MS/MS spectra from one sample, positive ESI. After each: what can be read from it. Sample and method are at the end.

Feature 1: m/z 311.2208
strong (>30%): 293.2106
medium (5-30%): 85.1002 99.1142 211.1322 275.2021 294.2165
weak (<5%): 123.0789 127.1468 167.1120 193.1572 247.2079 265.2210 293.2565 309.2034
C18H31O4+; most likely C18H30O4 as [M+H]+. No structure assigned. Confidence 0.83. Observed at 353 s.
Peak formulas, by exact mass: 85.1002 C6H13+ | 211.1322 C12H19O3+ | 293.2106 C18H29O3+ (H2O lost)
Structure candidates for C18H30O4 [M+H]+, most likely first: Plymuthipyranone B, CCCCCCCCCC1CC(=O)C(=C(O)CCC)C(=O)O1 (14%) | none of these (86%)

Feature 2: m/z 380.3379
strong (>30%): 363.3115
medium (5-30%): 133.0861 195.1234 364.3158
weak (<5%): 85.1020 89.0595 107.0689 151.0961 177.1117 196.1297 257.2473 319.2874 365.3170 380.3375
Ion formula C20H46NO5+; adduct and structure open. Observed at 413 s.

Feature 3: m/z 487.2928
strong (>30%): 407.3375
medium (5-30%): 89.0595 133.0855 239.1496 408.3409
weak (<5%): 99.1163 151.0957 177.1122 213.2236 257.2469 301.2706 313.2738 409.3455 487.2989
Likely C12-alkyl-5-ethoxy-sulfate, CCCCCCCCCCCCOCCOCCOCCOCCOCCOS(=O)(=O)O or a close isomer (C22H46O9S, [M+H]+). Likely class: Organic sulfuric acids and derivatives. Confidence 0.76. Observed at 374 s.
Peak formulas, by exact mass: 89.0595 C4H9O2+ | 133.0855 C6H13O3+ | 177.1122 C8H17O4+ | 239.1496 C10H23O6+ | 407.3375 C22H47O6+ (SO3 lost)
Structure candidates for C22H46O9S [M+H]+, most likely first: C12-alkyl-5-ethoxy-sulfate, CCCCCCCCCCCCOCCOCCOCCOCCOCCOS(=O)(=O)O (76%) | none of these (24%)

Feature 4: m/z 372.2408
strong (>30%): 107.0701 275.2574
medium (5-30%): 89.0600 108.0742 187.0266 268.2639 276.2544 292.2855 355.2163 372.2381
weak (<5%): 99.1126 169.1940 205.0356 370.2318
[M+NH4]+ of C16H34O6S; a weak lead is 2-(2-dodecoxyethoxy)ethyl hydrogen sulfate, CCCCCCCCCCCCOCCOCCOS(=O)(=O)O or something close to it. Likely class: Organic sulfuric acids and derivatives. Confidence 0.60. Observed at 360 s.
Peak formulas, by exact mass: 89.0600 C4H9O2+ | 107.0701 C4H11O3+ | 187.0266 C4H11O6S+ | 275.2574 C16H35O3+ (H3NO3S lost)
Structure candidates for C16H34O6S [M+NH4]+, most likely first: 2-(2-dodecoxyethoxy)ethyl hydrogen sulfate, CCCCCCCCCCCCOCCOCCOS(=O)(=O)O (60%) | none of these (40%)

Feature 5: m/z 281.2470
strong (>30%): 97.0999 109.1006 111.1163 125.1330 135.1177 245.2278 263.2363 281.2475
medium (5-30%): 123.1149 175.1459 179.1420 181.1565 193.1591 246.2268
Ion formula C18H33O2+; adduct and structure open. A better scan would help confirm this. Observed at 388 s.

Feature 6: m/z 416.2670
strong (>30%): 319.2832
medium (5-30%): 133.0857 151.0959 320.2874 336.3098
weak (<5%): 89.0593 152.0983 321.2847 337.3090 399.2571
[M+NH4]+ of C18H38O7S; a weak lead is 2-[2-(2-dodecoxyethoxy)ethoxy]ethyl hydrogen sulfate, CCCCCCCCCCCCOCCOCCOCCOS(=O)(=O)O or something close to it. Confidence 0.64. Observed at 364 s.
Peak formulas, by exact mass: 89.0593 C4H9O2+ | 133.0857 C6H13O3+ | 151.0959 C6H15O4+ | 319.2832 C18H39O4+ (H3NO3S lost)
Structure candidates for C18H38O7S [M+NH4]+, most likely first: 2-[2-(2-dodecoxyethoxy)ethoxy]ethyl hydrogen sulfate, CCCCCCCCCCCCOCCOCCOCCOS(=O)(=O)O (64%) | none of these (36%)

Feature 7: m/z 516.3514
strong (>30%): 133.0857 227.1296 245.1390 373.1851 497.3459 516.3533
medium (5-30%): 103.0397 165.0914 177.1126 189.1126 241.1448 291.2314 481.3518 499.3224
Small ions: 133.0857 C6H13O3+. Possible markers: 133.0857 (polyethylene glycol unit). Observed at 400 s.

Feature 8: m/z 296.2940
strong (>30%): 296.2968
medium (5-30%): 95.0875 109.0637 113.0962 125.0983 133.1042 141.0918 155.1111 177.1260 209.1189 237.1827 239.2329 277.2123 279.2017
Small ions: 113.0962 C7H13O+. Observed at 365 s.

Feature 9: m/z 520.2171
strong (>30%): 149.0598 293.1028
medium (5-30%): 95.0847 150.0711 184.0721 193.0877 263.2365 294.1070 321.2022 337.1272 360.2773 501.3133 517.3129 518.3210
Ion formula probably C26H34NO10+. Confidence 0.58. Observed at 348 s.
Peak formulas, by exact mass: 95.0847 C7H11+ | 149.0598 C9H9O2+ | 184.0721 C9H12O4+• | 193.0877 C14H11N+• | 337.1272 C17H21O7+

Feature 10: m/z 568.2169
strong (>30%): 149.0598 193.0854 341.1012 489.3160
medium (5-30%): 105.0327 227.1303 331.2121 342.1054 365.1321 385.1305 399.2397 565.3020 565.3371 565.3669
C30H34NO10+; most likely C30H30O10 as [M+NH4]+. No structure assigned. Likely class: Benzene and substituted derivatives. A better scan would help confirm this. Confidence 0.92. Observed at 376 s.
Peak formulas, by exact mass: 105.0327 C7H5O+ | 149.0598 C9H9O2+ | 193.0854 C11H13O3+ | 227.1303 C15H17NO+• | 341.1012 C19H17O6+
Structure candidates for C30H30O10 [M+NH4]+, most likely first: O=C(OCCOCCOC(=O)c1ccccc1C(=O)OCCOCCOC(=O)c1ccccc1)c1ccccc1 (in silico) (14%) | O=C(OCCOCCOC(=O)c1ccc(C(=O)OCCOCCOC(=O)c2ccccc2)cc1)c1ccccc1 (in silico) (5%) | none of these (81%)

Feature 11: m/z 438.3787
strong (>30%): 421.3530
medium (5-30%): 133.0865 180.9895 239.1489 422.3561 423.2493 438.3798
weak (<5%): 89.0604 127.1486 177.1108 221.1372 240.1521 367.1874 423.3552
Ion formula probably C23H52NO6+. Another ion of the same compound would help confirm this. Confidence 0.62. Observed at 419 s.
Peak formulas, by exact mass: 239.1489 C10H23O6+ | 421.3530 C23H49O6+ (NH3 lost) | 438.3798 C23H52NO6+ precursor

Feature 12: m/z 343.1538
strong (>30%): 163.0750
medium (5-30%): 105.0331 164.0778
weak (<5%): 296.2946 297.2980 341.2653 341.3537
[M+H]+ of C20H22O5; best candidate, uncertain: Di(propylene glycol) dibenzoate, CC(COCC(C)OC(=O)c1ccccc1)OC(=O)c1ccccc1. Confidence 0.61. Observed at 367 s.
Peak formulas, by exact mass: 105.0331 C7H5O+ | 163.0750 C10H11O2+
Structure candidates for C20H22O5 [M+H]+, most likely first: Di(propylene glycol) dibenzoate, CC(COCC(C)OC(=O)c1ccccc1)OC(=O)c1ccccc1 (61%) | 2-(2-benzoyloxypropoxy)propyl benzoate, CC(COC(=O)c1ccccc1)OCC(C)OC(=O)c1ccccc1 (11%) | 3-(3-benzoyloxypropoxy)propyl benzoate, O=C(OCCCOCCCOC(=O)c1ccccc1)c1ccccc1 (10%) | 2-(1-benzoyloxypropan-2-yloxy)propyl benzoate, CC(COC(=O)c1ccccc1)OC(C)COC(=O)c1ccccc1 (9%) | none of these (9%)

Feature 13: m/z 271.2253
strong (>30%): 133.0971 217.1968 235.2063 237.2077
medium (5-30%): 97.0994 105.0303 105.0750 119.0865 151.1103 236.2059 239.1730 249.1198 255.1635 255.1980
Ion formula probably C16H31O3+. A better scan would help confirm this. Observed at 344 s.

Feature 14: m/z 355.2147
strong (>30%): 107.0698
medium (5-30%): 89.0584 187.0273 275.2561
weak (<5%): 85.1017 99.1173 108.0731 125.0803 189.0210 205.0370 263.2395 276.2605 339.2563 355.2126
Likely 2-(2-dodecoxyethoxy)ethyl hydrogen sulfate, CCCCCCCCCCCCOCCOCCOS(=O)(=O)O or a close isomer (C16H34O6S, [M+H]+). Likely class: Organic sulfuric acids and derivatives. Confidence 0.76. Observed at 358 s.
Peak formulas, by exact mass: 107.0698 C4H11O3+ | 187.0273 C4H11O6S+ | 355.2126 C16H35O6S+ precursor
Structure candidates for C16H34O6S [M+H]+, most likely first: 2-(2-dodecoxyethoxy)ethyl hydrogen sulfate, CCCCCCCCCCCCOCCOCCOS(=O)(=O)O (76%) | none of these (24%)

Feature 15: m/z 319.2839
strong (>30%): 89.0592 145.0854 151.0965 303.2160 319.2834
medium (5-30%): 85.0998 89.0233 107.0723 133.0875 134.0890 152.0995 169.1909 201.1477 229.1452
C18H39O4+; most likely C18H38O4 as [M+H]+. No structure assigned. Confidence 0.88. Observed at 415 s.
Peak formulas, by exact mass: 89.0233 C3H5O3+ | 145.0854 C7H13O3+ | 151.0965 C6H15O4+ | 319.2834 C18H39O4+ precursor
Structure candidates for C18H38O4 [M+H]+, most likely first: Triethylene Glycol Monododecyl Ether, CCCCCCCCCCCCOCCOCCOCCO (14%) | none of these (86%)

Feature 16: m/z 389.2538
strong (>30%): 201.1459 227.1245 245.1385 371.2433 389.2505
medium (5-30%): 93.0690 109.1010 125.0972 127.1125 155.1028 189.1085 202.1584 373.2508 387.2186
Ion formula C20H37O7+; adduct and structure open. A better scan would help confirm this. Observed at 343 s.

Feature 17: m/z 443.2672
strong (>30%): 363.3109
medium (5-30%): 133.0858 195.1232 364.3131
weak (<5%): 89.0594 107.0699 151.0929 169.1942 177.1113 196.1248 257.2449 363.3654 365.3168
Likely CCCCCCCCCCCCOCCOCCOCCOCCOS(=O)(=O)O or a close isomer (C20H42O8S, [M+H]+). Likely class: Organic sulfuric acids and derivatives. Confidence 0.75. Observed at 367 s.
Peak formulas, by exact mass: 133.0858 C6H13O3+ | 195.1232 C8H19O5+ | 363.3109 C20H43O5+ (SO3 lost)
Structure candidates for C20H42O8S [M+H]+, most likely first: CCCCCCCCCCCCOCCOCCOCCOCCOS(=O)(=O)O (75%) | none of these (25%)

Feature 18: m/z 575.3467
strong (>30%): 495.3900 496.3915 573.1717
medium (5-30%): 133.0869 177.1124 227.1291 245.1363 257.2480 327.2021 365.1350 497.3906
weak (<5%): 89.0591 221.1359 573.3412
[M+H]+ of C26H54O11S; a weak lead is CCCCCCCCCCCCOCCOCCOCCOCCOCCOCCOCCOS(=O)(=O)O or something close to it. Confidence 0.50. Observed at 380 s.
Peak formulas, by exact mass: 89.0591 C4H9O2+ | 177.1124 C8H17O4+ | 221.1359 C14H21S+ | 245.1363 C16H21S+ | 257.2480 C16H33O2+ | 327.2021 C14H31O8+ | 495.3900 C26H55O8+ (SO3 lost)
Structure candidates for C26H54O11S [M+H]+, most likely first: CCCCCCCCCCCCOCCOCCOCCOCCOCCOCCOCCOS(=O)(=O)O (50%) | none of these (50%)

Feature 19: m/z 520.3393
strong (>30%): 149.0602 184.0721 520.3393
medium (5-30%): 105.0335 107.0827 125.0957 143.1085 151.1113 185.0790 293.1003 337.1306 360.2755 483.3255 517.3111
Tentatively the lipid LPC 18:2 (C26H50NO7P, [M+H]+). Confidence 0.58. Observed at 351 s.
Peak formulas, by exact mass: 105.0335 C7H5O+ | 125.0957 C8H13O+ | 149.0602 C9H9O2+ | 151.1113 C10H15O+ | 184.0721 C5H15NO4P+ | 520.3393 C26H51NO7P+ precursor

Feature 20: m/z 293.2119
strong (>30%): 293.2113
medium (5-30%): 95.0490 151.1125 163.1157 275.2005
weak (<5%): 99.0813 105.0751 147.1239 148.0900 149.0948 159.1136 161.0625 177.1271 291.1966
Ion formula C18H29O3+; adduct and structure open. A better scan would help confirm this. Confidence 0.90. Observed at 352 s.
Peak formulas, by exact mass: 95.0490 C6H7O+ | 99.0813 C6H11O+ | 151.1125 C10H15O+ | 177.1271 C12H17O+ | 275.2005 C18H27O2+ (H2O lost) | 293.2113 C18H29O3+ precursor

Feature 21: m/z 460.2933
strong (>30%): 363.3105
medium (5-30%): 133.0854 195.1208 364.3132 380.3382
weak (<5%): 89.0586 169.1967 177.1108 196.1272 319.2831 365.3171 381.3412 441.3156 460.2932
[M+NH4]+ of C20H42O8S; a weak lead is CCCCCCCCCCCCOCCOCCOCCOCCOS(=O)(=O)O or something close to it. Likely class: Organic sulfuric acids and derivatives. Confidence 0.65. Observed at 367 s.
Peak formulas, by exact mass: 133.0854 C6H13O3+ | 195.1208 C12H19S+ | 363.3105 C20H43O5+ (H3NO3S lost) | 460.2932 C20H46NO8S+ precursor
Structure candidates for C20H42O8S [M+NH4]+, most likely first: CCCCCCCCCCCCOCCOCCOCCOCCOS(=O)(=O)O (65%) | none of these (35%)

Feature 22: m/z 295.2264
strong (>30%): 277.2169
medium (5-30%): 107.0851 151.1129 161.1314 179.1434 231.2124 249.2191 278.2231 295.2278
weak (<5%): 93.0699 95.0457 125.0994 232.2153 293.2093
C18H31O3+; most likely C18H30O3 as [M+H]+. No structure assigned. Observed at 381 s.

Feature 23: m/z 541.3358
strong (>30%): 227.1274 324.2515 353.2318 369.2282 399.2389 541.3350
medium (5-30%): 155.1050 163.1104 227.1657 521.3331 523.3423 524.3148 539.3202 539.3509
Unassigned. Observed at 347 s.

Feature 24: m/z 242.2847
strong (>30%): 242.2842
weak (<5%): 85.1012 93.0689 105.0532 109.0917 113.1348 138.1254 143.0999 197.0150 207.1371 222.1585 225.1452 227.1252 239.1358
Ion formula probably C16H36N+. A better scan would help confirm this. Observed at 371 s.

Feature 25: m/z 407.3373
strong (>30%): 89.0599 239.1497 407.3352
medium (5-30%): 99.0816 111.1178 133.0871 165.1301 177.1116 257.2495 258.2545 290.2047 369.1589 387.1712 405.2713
Ion formula probably C22H47O6+. Observed at 375 s.

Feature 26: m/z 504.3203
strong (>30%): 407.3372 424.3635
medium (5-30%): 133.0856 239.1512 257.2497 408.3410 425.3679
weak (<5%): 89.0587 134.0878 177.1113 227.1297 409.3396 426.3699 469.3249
[M+NH4]+ of C22H46O9S; a weak lead is C12-alkyl-5-ethoxy-sulfate, CCCCCCCCCCCCOCCOCCOCCOCCOCCOS(=O)(=O)O or something close to it. Confidence 0.61. Observed at 372 s.
Peak formulas, by exact mass: 133.0856 C6H13O3+ | 177.1113 C8H17O4+ | 407.3372 C22H47O6+ (H3NO3S lost)
Structure candidates for C22H46O9S [M+NH4]+, most likely first: C12-alkyl-5-ethoxy-sulfate, CCCCCCCCCCCCOCCOCCOCCOCCOCCOS(=O)(=O)O (61%) | none of these (39%)

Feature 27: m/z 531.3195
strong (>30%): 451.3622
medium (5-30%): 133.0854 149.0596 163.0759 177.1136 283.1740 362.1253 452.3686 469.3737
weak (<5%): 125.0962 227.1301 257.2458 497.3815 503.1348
[M+H]+ of C24H50O10S; a weak lead is CCCCCCCCCCCCOCCOCCOCCOCCOCCOCCOS(=O)(=O)O or something close to it. Likely class: Organic sulfuric acids and derivatives. Confidence 0.62. Observed at 378 s.
Peak formulas, by exact mass: 125.0962 C8H13O+ | 133.0854 C6H13O3+ | 149.0596 C9H9O2+ | 163.0759 C10H11O2+ | 283.1740 C12H27O7+ | 451.3622 C24H51O7+ (SO3 lost)
Structure candidates for C24H50O10S [M+H]+, most likely first: CCCCCCCCCCCCOCCOCCOCCOCCOCCOCCOS(=O)(=O)O (62%) | none of these (38%)

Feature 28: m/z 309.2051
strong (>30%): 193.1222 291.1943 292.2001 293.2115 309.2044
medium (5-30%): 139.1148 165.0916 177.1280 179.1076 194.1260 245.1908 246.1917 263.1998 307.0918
C18H29O4+; most likely C18H28O4 as [M+H]+. No structure assigned. A better scan would help confirm this. Confidence 0.75. Observed at 363 s.
Peak formulas, by exact mass: 165.0916 C10H13O2+ | 177.1280 C12H17O+ | 193.1222 C12H17O2+ | 263.1998 C17H27O2+ (CH2O2 lost) | 291.1943 C18H27O3+ (H2O lost) | 309.2044 C18H29O4+ precursor

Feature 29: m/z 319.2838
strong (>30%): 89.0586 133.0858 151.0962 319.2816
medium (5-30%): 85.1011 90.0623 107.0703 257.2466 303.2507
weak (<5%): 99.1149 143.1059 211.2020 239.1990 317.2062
Small ions: 151.0962 C6H15O4+, 133.0858 C6H13O3+, 107.0703 C4H11O3+, 85.1011 C6H13+. Possible markers: 133.0858 (polyethylene glycol unit). Observed at 364 s.

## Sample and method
Source given for the study: Homo sapiens
Instrument: maXis
Preparation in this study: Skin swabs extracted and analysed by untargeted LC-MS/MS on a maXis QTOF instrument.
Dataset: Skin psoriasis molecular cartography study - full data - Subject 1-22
